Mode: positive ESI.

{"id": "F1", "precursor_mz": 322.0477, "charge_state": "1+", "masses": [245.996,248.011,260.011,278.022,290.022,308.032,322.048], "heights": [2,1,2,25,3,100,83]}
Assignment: Candidate ion formulas, none certain: C14H13NO6P+, score 0.12; C15H13ClNO5+, score 0.09. Eluted at 12.0 min.

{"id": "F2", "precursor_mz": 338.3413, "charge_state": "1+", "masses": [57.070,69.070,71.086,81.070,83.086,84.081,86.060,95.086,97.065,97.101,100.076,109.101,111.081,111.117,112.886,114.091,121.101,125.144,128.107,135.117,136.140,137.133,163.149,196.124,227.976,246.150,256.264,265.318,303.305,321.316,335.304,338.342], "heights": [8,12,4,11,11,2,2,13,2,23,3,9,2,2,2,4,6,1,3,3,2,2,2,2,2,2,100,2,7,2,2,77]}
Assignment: C22H44NO+; most likely C22H43NO as [M+H]+. No structure assigned. Eluted at 10.8 min.

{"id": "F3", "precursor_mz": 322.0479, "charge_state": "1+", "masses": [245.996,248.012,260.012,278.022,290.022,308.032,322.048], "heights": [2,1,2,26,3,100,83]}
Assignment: Not annotated. Eluted at 11.3 min.

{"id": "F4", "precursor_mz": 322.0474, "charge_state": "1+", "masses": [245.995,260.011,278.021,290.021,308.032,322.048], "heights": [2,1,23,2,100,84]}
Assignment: Candidate ion formulas, none certain: C14H13NO6P+, score 0.17. Eluted at 14.9 min.

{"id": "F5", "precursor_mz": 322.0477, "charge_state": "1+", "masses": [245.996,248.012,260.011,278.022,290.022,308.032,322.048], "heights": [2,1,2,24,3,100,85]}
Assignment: Candidate ion formulas, none certain: C14H13NO6P+, score 0.11; C15H13ClNO5+, score 0.09. Eluted at 10.7 min.

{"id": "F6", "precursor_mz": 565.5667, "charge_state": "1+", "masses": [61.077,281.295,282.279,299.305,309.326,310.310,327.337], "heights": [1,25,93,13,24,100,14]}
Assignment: Likely N-[2-(hexadecanoylamino)ethyl]octadecanamide, CCCCCCCCCCCCCCCCCC(=O)NCCNC(=O)CCCCCCCCCCCCCCC or a close isomer (C36H72N2O2, [M+H]+). Class: Fatty Acyls. Eluted at 11.5 min.
Structure candidates for C36H72N2O2 [M+H]+, most likely first: N-[2-(hexadecanoylamino)ethyl]octadecanamide, CCCCCCCCCCCCCCCCCC(=O)NCCNC(=O)CCCCCCCCCCCCCCC: 73%; other: 27%

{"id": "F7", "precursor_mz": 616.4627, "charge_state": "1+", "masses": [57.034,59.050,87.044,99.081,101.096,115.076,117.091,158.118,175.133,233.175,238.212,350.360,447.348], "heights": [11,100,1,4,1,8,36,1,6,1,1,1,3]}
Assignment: Likely PPG (10), CC(O)COC(C)COC(C)COC(C)COC(C)COC(C)COC(C)COC(C)COC(C)COC(C)CO (C30H62O11, [M+NH4]+). Class: Organooxygen compounds. Eluted at 10.9 min.
Structure candidates for C30H62O11 [M+NH4]+, most likely first: PPG (10), CC(O)COC(C)COC(C)COC(C)COC(C)COC(C)COC(C)COC(C)COC(C)COC(C)CO: 72%; CC(O)COC(C)COC(C)COC(C)COC(C)COCC(C)OCC(C)OCC(C)OCC(C)OCC(C)O: 6%; other: 22%

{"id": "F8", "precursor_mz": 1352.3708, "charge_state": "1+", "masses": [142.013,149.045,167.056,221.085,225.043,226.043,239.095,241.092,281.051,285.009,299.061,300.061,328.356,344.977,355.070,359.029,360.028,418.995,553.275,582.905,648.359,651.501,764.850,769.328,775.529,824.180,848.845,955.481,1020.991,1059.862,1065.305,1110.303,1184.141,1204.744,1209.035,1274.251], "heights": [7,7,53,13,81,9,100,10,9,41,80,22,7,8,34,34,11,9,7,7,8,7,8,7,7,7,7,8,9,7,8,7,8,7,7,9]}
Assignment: Reads as siloxane background ion. Eluted at 12.5 min.

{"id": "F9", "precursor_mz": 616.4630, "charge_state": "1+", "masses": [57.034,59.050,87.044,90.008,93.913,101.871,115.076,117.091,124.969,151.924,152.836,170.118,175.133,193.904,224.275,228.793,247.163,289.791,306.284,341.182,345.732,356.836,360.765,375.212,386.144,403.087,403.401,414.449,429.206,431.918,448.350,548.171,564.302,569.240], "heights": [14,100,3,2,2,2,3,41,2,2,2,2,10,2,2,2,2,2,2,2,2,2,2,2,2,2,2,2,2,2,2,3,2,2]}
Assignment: [M+NH4]+ of C30H62O11; best candidate, uncertain: PPG (10), CC(O)COC(C)COC(C)COC(C)COC(C)COC(C)COC(C)COC(C)COC(C)COC(C)CO. Class: Organooxygen compounds. Eluted at 11.3 min.
Structure candidates for C30H62O11 [M+NH4]+, most likely first: PPG (10), CC(O)COC(C)COC(C)COC(C)COC(C)COC(C)COC(C)COC(C)COC(C)COC(C)CO: 70%; CC(O)COC(C)COC(C)COC(C)COC(C)COCC(C)OCC(C)OCC(C)OCC(C)OCC(C)O: 6%; other: 24%

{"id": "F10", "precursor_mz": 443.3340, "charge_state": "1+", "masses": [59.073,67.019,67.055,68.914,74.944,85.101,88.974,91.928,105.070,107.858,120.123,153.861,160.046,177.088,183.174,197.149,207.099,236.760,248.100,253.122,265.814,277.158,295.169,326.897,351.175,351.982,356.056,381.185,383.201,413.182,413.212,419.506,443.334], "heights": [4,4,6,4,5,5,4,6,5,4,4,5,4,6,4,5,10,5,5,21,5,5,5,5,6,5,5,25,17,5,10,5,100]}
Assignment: Small ions: 105.070 C8H9+, 85.101 C6H13+, 67.055 C5H7+. Eluted at 10.1 min.

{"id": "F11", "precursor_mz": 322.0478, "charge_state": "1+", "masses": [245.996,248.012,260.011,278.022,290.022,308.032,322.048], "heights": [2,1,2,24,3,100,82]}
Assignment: Candidate ion formulas, none certain: C14H13NO6P+, score 0.09; C15H13ClNO5+, score 0.08. Eluted at 11.7 min.

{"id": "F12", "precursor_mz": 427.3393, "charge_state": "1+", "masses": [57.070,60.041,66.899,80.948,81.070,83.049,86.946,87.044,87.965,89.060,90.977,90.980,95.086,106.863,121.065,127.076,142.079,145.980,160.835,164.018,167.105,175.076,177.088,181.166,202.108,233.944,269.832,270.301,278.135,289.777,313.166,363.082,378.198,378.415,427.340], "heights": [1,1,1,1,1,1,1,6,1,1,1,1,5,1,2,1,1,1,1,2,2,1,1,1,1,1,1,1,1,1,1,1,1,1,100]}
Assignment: Small ions: 127.076 C7H11O2+, 121.065 C8H9O+, 95.086 C7H11+, 89.060 C4H9O2+, 87.044 C4H7O2+, 83.049 C5H7O+, 81.070 C6H9+, 57.070 C4H9+. Eluted at 10.6 min.

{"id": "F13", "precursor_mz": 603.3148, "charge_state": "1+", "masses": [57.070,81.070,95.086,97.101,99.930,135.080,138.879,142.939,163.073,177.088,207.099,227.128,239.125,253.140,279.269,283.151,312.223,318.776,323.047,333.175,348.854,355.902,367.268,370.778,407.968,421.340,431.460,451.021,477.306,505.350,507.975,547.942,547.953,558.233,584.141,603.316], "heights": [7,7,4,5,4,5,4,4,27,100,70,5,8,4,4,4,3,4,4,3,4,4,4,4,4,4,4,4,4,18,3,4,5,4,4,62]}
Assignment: Small ions: 81.070 C6H9+, 57.070 C4H9+. Eluted at 10.1 min.

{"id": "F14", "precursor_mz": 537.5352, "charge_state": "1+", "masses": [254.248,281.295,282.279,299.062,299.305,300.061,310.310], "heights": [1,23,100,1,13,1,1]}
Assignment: Likely N-[2-(hexadecanoylamino)ethyl]hexadecanamide, CCCCCCCCCCCCCCCC(=O)NCCNC(=O)CCCCCCCCCCCCCCC or a close isomer (C34H68N2O2, [M+H]+). Class: Fatty Acyls. Eluted at 11.5 min.
Structure candidates for C34H68N2O2 [M+H]+, most likely first: N-[2-(hexadecanoylamino)ethyl]hexadecanamide, CCCCCCCCCCCCCCCC(=O)NCCNC(=O)CCCCCCCCCCCCCCC: 73%; 2-hexyl-N-[2-(2-hexyldecanoylamino)ethyl]decanamide, CCCCCCCCC(CCCCCC)C(=O)NCCNC(=O)C(CCCCCC)CCCCCCCC: 4%; other: 23%

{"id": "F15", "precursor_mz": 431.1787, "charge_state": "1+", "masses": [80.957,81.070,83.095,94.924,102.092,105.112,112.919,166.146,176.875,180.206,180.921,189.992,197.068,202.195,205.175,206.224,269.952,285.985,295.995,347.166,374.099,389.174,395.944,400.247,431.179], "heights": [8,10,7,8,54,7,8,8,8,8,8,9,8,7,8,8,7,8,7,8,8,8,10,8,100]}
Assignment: Small ions: 102.092 C5H12NO+, 81.070 C6H9+. Eluted at 10.9 min.

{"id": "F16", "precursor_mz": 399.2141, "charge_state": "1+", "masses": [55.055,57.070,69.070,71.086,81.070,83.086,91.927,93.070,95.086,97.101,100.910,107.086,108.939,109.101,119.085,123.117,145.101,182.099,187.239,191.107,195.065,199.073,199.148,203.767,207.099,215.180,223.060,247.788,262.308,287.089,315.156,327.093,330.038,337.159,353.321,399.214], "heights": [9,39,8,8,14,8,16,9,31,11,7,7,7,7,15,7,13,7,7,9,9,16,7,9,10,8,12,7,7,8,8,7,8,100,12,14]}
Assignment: C22H32NaO5+; most likely C22H32O5 as [M+Na]+. No structure assigned. A better scan would help confirm this. Eluted at 10.2 min.

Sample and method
Source: Methylobacter tundripaludum
Instrument: Q-Exactive
Preparation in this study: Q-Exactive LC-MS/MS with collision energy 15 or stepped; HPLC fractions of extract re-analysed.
Genotype: wild type
Treatment: 15N-labelled nitrogen source
Data set: Methylobacter Natural Product Discovery
Tags: Natural Products, Mass spectrometry, MS/MS, Discovery
